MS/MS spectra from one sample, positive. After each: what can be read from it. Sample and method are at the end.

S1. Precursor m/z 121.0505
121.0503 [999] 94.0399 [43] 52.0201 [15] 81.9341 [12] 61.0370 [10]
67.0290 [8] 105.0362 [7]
Tentative composition C5H5N4+. The call may need more than this one scan. RT 6 s.
Chance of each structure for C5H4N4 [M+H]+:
43% Purine, c1ncc2nc[nH]c2n1
7% 2-(1H-azirin-2-yl)-1,3,5-triazine, C1=C(c2ncncn2)N1
3% 2,4,7,8-tetrazabicyclo[4.2.1]nona-1(8),2,4,6(9)-tetraene, C1=NC=Nc2cc1[nH]n2
3% 1H-pyrrolo[2,3-d]imidazol-5-imine, N=C1C=c2[nH]cnc2=N1
44% not listed
Annotated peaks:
m/z 67.0290 C3H3N2+
m/z 94.0399 C4H4N3+
m/z 121.0503 precursor

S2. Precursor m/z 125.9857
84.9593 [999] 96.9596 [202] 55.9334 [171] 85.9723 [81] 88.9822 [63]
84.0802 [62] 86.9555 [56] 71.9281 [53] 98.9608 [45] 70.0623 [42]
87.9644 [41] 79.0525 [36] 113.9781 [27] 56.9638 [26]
Likely inorganic or metal-containing ion. RT 7 s.

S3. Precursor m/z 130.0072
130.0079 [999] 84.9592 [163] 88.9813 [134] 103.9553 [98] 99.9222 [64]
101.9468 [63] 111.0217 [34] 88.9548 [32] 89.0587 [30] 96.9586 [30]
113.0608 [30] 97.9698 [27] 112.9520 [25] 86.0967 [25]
Likely inorganic or metal-containing ion. RT 15 s.

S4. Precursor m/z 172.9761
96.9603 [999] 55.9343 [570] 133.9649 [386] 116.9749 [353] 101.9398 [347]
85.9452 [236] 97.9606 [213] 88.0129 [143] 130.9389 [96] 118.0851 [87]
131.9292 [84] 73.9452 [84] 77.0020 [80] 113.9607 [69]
Likely inorganic or metal-containing ion. RT 47 s.

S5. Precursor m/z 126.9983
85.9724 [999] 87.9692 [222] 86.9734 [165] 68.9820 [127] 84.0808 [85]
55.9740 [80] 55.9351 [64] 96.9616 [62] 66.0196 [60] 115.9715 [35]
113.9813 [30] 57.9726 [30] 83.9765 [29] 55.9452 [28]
Likely inorganic or metal-containing ion. RT 61 s.

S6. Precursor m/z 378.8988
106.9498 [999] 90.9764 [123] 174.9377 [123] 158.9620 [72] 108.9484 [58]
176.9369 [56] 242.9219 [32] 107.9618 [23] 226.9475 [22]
Likely inorganic or metal-containing ion. RT 68 s.

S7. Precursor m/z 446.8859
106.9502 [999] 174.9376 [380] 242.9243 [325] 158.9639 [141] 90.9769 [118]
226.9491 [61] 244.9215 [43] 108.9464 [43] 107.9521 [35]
Likely inorganic or metal-containing ion. RT 70 s.

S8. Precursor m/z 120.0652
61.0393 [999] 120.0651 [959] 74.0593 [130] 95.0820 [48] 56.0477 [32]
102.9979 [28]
C4H10NO3+; most likely C4H9NO3 as [M+H]+. No structure assigned. RT 77 s.

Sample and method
Source given for the study: Homo sapiens
Acquired on: 6545 Q-TOF LC/MS
Data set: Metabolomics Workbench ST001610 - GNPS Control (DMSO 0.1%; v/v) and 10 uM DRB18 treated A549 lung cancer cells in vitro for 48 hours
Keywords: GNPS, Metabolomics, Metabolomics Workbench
